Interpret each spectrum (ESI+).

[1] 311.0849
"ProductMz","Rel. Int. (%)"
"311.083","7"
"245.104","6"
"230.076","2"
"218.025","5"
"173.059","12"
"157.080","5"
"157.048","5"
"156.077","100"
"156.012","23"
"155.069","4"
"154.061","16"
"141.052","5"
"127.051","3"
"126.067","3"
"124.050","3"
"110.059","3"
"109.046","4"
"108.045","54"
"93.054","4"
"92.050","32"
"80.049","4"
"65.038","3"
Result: [M+H]+ of C12H14N4O4S; best candidate, uncertain: Sulfadimethoxine, COc1cc(NS(=O)(=O)c2ccc(N)cc2)nc(OC)n1. A better scan would help confirm this. Estimated probability 0.66. RT 3.9 min.
Peaks:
  92.050 C6H6N+
  108.045 C6H6NO+
  155.069 C8H11O3+
  156.012 C6H6NO2S+
  218.025 C11H8NO2S+ (CH7N3O2 lost)
  245.104 C12H13N4O2+ (H2O2S lost)
Structure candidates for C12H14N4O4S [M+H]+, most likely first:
  Sulfadimethoxine, COc1cc(NS(=O)(=O)c2ccc(N)cc2)nc(OC)n1: 66%
  Sulfadoxine, COc1ncnc(NS(=O)(=O)c2ccc(N)cc2)c1OC: 7%
  sulphamoprine, COc1cc(OC)nc(NS(=O)(=O)c2ccc(N)cc2)n1: 5%
  none of these: 22%

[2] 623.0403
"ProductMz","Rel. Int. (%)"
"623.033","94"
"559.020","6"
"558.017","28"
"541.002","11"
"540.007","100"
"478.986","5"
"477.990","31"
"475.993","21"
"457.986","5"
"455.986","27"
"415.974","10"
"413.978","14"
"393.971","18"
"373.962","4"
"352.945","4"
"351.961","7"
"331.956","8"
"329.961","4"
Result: Likely inorganic or metal-containing ion. A better scan would help confirm this. Estimated probability 0.71. RT 3.2 min.

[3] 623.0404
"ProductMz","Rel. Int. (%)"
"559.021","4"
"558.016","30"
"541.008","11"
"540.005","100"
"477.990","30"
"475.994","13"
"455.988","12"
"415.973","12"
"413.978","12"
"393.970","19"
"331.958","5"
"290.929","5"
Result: Likely inorganic or metal-containing ion. A better scan would help confirm this. Estimated probability 0.71. RT 2.7 min.

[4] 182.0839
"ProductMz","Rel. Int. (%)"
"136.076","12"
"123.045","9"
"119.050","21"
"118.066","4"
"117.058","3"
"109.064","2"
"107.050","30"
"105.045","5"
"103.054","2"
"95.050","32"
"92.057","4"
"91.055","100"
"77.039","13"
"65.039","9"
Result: [M+H]+ of C9H11NO3; best candidate, uncertain: Tyrosine, NC(Cc1ccc(O)cc1)C(=O)O. Estimated probability 0.63. RT 0.3 min.
Peaks:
  65.039 C5H5+
  77.039 C6H5+
  91.055 C7H7+ (C2H5NO3 lost)
  95.050 C6H7O+ (C3H5NO2 lost)
  107.050 C7H7O+ (C2H5NO2 lost)
  119.050 C8H7O+ (CH5NO2 lost)
  123.045 C7H7O2+ (C2H5NO lost)
  136.076 C8H10NO+ (CH2O2 lost)
Structure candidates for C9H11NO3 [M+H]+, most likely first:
  Tyrosine, NC(Cc1ccc(O)cc1)C(=O)O: 63%
  none of these: 37%

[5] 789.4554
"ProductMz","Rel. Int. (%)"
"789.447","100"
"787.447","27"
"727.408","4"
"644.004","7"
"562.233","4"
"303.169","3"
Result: Best ion formula, uncertain: C34H70NaO18+. Another ion of the same compound would help confirm this. RT 3.7 min.

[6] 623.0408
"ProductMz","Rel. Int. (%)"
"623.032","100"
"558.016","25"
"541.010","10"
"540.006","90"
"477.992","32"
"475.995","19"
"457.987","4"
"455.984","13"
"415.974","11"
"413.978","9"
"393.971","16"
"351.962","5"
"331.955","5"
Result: Likely inorganic or metal-containing ion. A better scan would help confirm this. Estimated probability 0.76. RT 1.1 min.

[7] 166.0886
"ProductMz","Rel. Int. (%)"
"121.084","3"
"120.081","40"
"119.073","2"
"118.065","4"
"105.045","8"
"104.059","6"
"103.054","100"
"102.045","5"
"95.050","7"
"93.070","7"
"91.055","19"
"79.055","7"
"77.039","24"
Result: Tentatively Phenylalanine, NC(Cc1ccccc1)C(=O)O or a related isomer (C9H11NO2, [M+H]+). Estimated probability 0.54. RT 0.5 min.
Peaks:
  77.039 C6H5+ (C3H7NO2 lost)
  79.055 C6H7+ (C3H5NO2 lost)
  91.055 C7H7+ (C2H5NO2 lost)
  93.070 C7H9+ (C2H3NO2 lost)
  95.050 C6H7O+ (C3H5NO lost)
  103.054 C8H7+ (CH5NO2 lost)
  120.081 C8H10N+ (CH2O2 lost)
Structure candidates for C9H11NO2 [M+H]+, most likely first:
  Phenylalanine, NC(Cc1ccccc1)C(=O)O: 36%
  none of these: 64%

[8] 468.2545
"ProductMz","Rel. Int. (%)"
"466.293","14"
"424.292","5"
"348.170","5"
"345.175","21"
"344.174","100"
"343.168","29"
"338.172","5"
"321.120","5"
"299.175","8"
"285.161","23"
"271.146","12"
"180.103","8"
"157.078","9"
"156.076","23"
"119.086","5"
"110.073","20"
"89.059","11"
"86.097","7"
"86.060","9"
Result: Best ion formula, uncertain: C26H34N3O5+. A better scan would help confirm this. Estimated probability 0.70. RT 3.8 min.
Peaks:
  86.060 C4H8NO+
  86.097 C5H12N+
  119.086 C9H11+
  156.076 C6H10N3O2+
  180.103 C10H14NO2+
  271.146 C21H19+
  321.120 C19H17N2O3+
  343.168 C24H23O2+
  348.170 C21H22N3O2+

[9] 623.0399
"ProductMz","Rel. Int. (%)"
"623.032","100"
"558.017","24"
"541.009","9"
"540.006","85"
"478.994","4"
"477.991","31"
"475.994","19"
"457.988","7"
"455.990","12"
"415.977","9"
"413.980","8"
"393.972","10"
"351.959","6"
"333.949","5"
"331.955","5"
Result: Likely inorganic or metal-containing ion. A better scan would help confirm this. Estimated probability 0.73. RT 1.6 min.

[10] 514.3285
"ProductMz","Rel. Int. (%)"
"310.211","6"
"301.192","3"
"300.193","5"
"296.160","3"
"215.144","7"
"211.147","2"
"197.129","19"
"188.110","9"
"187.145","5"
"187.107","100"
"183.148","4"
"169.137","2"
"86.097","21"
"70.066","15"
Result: Best ion formula, uncertain: C24H44N5O7+. Estimated probability 0.67. RT 3.3 min.
Peaks:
  70.066 C4H8N+
  86.097 C5H12N+
  187.107 C8H15N2O3+
  187.145 C9H19N2O2+
  215.144 C15H19O+
  300.193 C14H26N3O4+

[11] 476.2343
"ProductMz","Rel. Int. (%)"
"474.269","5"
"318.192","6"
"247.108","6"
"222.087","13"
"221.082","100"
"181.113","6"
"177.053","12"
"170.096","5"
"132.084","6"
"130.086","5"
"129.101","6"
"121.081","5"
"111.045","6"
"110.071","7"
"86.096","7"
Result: Best ion formula, uncertain: C25H34NO8+. A better scan would help confirm this. Estimated probability 0.87. RT 2.9 min.
Peaks:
  86.096 C5H12N+
  111.045 C6H7O2+
  130.086 C6H12NO2+
  170.096 C12H12N+
  177.053 C10H9O3+
  247.108 C18H15O+
  318.192 C15H28NO6+

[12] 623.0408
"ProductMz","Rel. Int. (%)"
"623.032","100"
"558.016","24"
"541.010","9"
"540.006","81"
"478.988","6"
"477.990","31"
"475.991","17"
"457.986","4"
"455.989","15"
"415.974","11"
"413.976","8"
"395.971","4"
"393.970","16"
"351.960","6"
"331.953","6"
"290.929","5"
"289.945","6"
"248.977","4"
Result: Likely inorganic or metal-containing ion. A better scan would help confirm this. Estimated probability 0.76. RT 2.1 min.

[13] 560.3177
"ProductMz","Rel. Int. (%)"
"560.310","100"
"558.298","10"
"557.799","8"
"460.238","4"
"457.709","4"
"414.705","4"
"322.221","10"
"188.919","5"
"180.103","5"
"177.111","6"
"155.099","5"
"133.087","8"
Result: Best ion formula, uncertain: C29H47NNaO8+. Another ion of the same compound would help confirm this. RT 4.0 min.

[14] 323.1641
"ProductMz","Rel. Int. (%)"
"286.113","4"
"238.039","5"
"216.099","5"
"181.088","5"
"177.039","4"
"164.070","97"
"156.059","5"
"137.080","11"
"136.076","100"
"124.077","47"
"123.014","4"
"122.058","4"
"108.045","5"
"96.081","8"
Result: Best ion formula, uncertain: C16H23N2O5+. A better scan would help confirm this. Estimated probability 0.88. RT 3.2 min.
Peaks:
  96.081 C6H10N+
  108.045 C6H6NO+
  122.058 C7H8NO+
  124.077 C7H10NO+
  136.076 C8H10NO+
  164.070 C9H10NO2+
  216.099 C13H14NO2+

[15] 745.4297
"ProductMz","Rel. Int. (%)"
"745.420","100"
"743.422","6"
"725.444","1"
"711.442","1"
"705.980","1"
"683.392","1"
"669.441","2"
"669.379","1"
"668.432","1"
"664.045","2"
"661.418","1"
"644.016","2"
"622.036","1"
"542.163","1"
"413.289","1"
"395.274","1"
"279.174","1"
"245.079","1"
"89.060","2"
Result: Best ion formula, uncertain: C32H66NaO17+. Another ion of the same compound would help confirm this. RT 3.6 min.

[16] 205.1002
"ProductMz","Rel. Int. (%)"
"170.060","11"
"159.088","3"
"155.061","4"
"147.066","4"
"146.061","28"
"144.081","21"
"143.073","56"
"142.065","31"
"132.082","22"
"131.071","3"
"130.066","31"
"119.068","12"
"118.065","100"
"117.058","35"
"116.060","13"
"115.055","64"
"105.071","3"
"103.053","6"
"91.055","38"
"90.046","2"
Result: Likely formula C11H12N2O2 ([M+H]+, ion C11H13N2O2+). Estimated probability 0.86. RT 1.0 min.
Peaks:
  91.055 C7H7+
  103.053 C8H7+
  115.055 C9H7+ (C2H6N2O2 lost)
  118.065 C8H8N+ (C3H5NO2 lost)
  130.066 C9H8N+ (C2H5NO2 lost)
  132.082 C9H10N+ (C2H3NO2 lost)
  142.065 C10H8N+ (CH5NO2 lost)
  144.081 C10H10N+ (CH3NO2 lost)
  146.061 C9H8NO+ (C2H5NO lost)
  155.061 C10H7N2+ (CH6O2 lost)
  170.060 C11H8NO+ (H2O + NH3 lost)
Structure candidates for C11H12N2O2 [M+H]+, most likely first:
  Tryptophan, NC(Cc1c[nH]c2ccccc12)C(=O)O: 16%
  none of these: 84%

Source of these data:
Sample origin: Homo sapiens
MS platform: maXis
Study design: Untargeted metabolomics of human fecal samples from people with inflammatory bowel disease (Crohn's disease, ulcerative colitis) and healthy people, to relate metabolite profiles to disease group and severity. Runs include extraction blanks, no-injection blanks and standard mixes.
Preparation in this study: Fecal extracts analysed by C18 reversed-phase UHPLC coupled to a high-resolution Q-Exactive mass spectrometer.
Material: feces
Clinical group: Crohn's disease
Data set: IBD Severity Part 2 Human Samples
MassIVE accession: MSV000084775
